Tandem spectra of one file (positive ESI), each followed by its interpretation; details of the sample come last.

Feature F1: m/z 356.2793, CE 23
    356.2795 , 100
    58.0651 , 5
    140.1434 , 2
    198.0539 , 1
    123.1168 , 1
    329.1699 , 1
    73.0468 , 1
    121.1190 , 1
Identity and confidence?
Ion C20H38NO4+, likely [M+H]+ of C20H37NO4; structure open. Likely class: Fatty Acyls. (p = 0.89). RT 1.6 min.
Peak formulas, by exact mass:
  m/z 58.0651 C3H8N+
  m/z 123.1168 C9H15+
  m/z 140.1434 C9H18N+
  m/z 356.2795 C20H38NO4+ (precursor)

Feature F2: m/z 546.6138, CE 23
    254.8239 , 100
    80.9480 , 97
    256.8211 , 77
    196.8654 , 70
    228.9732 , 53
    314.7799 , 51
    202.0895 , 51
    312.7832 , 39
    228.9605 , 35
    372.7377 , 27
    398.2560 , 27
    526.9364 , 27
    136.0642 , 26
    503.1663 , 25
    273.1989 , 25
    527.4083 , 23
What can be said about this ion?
Likely inorganic or metal-containing ion. (p = 0.80). RT 1.7 min.

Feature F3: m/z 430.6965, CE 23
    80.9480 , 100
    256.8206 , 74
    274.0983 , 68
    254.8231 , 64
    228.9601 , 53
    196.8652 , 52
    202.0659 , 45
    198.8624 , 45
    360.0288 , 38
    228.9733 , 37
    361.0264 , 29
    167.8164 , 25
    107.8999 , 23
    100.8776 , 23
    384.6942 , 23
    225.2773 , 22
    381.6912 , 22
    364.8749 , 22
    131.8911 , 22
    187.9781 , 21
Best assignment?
Likely inorganic or metal-containing ion. (p = 0.65). RT 1.7 min.

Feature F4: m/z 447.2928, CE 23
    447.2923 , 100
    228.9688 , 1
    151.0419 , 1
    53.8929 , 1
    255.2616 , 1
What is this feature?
Ion formula C21H44NaO8+; adduct and structure open. This ion alone may not settle the call. RT 1.7 min.

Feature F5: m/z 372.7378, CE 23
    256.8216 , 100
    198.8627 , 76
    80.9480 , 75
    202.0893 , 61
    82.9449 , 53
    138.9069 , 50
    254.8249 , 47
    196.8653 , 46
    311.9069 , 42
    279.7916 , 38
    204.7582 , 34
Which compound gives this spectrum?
Likely inorganic or metal-containing ion. (p = 0.80). RT 1.7 min.

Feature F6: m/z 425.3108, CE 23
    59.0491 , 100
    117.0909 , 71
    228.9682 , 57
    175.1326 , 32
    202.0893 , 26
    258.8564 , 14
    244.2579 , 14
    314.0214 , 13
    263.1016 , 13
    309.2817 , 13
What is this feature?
Tentatively PPG (7), CC(O)COC(C)COC(C)COC(C)COC(C)COC(C)COC(C)CO or a related isomer (C21H44O8, [M+H]+). A better scan would help confirm this. (p = 0.67). RT 1.7 min.
Ranked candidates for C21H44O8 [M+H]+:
  PPG (7), CC(O)COC(C)COC(C)COC(C)COC(C)COC(C)COC(C)CO: 0.43
  OCCCOCCCOCCCOCCCOCCCOCCCOCCCO: 0.08
  CC(O)COCC(C)OCC(C)OCC(C)OCC(C)OCC(C)OCC(C)O: 0.04
  something else: 0.45
Peak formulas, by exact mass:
  m/z 59.0491 C3H7O+
  m/z 117.0909 C6H13O2+
  m/z 175.1326 C9H19O3+

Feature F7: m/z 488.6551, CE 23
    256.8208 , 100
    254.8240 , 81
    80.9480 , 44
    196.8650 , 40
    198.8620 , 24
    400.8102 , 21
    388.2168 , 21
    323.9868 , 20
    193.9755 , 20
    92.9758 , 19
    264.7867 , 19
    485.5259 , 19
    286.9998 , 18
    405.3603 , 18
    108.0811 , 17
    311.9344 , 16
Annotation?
Likely inorganic or metal-containing ion. (p = 0.80). RT 1.8 min.

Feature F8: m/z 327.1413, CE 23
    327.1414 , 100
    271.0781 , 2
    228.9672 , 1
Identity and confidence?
Ion C14H24NaO7+, likely [M+Na]+ of C14H24O7; structure open. A better scan would help confirm this. (p = 0.89). RT 1.8 min.
Ranked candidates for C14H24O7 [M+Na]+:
  5-butoxy-3-butoxycarbonyl-3-hydroxy-5-oxopentanoic acid, CCCCOC(=O)CC(O)(CC(=O)O)C(=O)OCCCC: 0.18
  1,3-Dibutyl citrate, CCCCOC(=O)CC(O)(CC(=O)OCCCC)C(=O)O: 0.07
  something else: 0.75
Peak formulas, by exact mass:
  m/z 271.0781 C10H16NaO7+
  m/z 327.1414 C14H24NaO7+ (precursor)

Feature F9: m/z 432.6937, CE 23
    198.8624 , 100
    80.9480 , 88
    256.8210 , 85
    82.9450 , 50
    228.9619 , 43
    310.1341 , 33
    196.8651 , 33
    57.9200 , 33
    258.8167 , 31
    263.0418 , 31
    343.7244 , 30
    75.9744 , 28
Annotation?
Likely inorganic or metal-containing ion. (p = 0.80). RT 1.8 min.

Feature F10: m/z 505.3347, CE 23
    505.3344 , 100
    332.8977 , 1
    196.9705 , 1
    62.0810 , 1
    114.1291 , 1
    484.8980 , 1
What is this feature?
Ion formula C24H50NaO9+; adduct and structure open. This ion alone may not settle the call. RT 1.8 min.

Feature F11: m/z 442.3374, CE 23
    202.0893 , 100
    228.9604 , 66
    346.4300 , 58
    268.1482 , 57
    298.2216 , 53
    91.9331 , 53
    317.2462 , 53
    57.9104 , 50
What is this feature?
Ion formula C21H48NO8+; adduct and structure open. This ion alone may not settle the call. RT 1.9 min.

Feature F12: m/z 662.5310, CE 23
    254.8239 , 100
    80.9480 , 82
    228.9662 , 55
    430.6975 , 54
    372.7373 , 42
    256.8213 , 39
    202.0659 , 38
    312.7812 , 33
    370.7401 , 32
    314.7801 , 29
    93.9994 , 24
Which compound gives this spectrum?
Likely inorganic or metal-containing ion. (p = 0.80). RT 1.9 min.

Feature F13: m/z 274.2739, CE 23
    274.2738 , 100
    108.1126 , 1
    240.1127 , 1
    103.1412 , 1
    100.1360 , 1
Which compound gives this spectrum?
Best ion formula, uncertain: C16H36NO2+. RT 1.9 min.

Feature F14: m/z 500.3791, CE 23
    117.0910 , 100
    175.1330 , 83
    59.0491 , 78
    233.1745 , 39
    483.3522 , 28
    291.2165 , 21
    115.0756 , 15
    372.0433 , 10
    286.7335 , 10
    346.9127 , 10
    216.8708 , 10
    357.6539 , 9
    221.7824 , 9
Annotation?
[M+NH4]+ of C24H50O9; best candidate, uncertain: PPG (8), CC(O)COC(C)COC(C)COC(C)COC(C)COC(C)COC(C)COC(C)CO. Likely class: Organooxygen compounds. (p = 0.68). RT 2.0 min.
Ranked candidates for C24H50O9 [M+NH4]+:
  PPG (8), CC(O)COC(C)COC(C)COC(C)COC(C)COC(C)COC(C)COC(C)CO: 0.68
  CC(O)COC(C)COC(C)COC(C)COCC(C)OCC(C)OCC(C)OCC(C)O: 0.06
  something else: 0.26
Peak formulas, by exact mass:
  m/z 59.0491 C3H7O+
  m/z 115.0756 C6H11O2+
  m/z 117.0910 C6H13O2+
  m/z 175.1330 C9H19O3+
  m/z 233.1745 C12H25O4+
  m/z 483.3522 C24H51O9+

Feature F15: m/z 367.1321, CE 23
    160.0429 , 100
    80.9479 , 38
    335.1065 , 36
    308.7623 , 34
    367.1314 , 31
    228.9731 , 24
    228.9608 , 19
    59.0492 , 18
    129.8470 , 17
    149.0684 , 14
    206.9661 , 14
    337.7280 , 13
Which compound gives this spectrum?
[M+H]+ of C17H22N2O5S; best candidate, uncertain: COC(=O)C(NC(=O)Cc1ccccc1)C1NC(C(=O)O)C(C)(C)S1. A better scan would help confirm this. (p = 0.70) The spectrum may be mixed. RT 2.0 min.
Ranked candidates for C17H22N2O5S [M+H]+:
  COC(=O)C(NC(=O)Cc1ccccc1)C1NC(C(=O)O)C(C)(C)S1: 0.70
  something else: 0.30
Peak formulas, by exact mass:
  m/z 59.0492 C3H7O+
  m/z 160.0429 C6H10NO2S+
  m/z 335.1065 C16H19N2O4S+
  m/z 367.1314 C17H23N2O5S+ (precursor)

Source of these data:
Sample origin: Homo sapiens
Mass spectrometer: Thermo Orbitrap Exploris 240
Study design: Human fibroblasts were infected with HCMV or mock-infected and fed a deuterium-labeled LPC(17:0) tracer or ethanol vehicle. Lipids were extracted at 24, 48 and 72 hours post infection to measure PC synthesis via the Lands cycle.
Sample metadata: treatment: HCMV infection (TB40/E-GFP); material: cultured fibroblast cells; strain: HFF-hTERT fibroblasts; time: 24 hours post infection
Dataset: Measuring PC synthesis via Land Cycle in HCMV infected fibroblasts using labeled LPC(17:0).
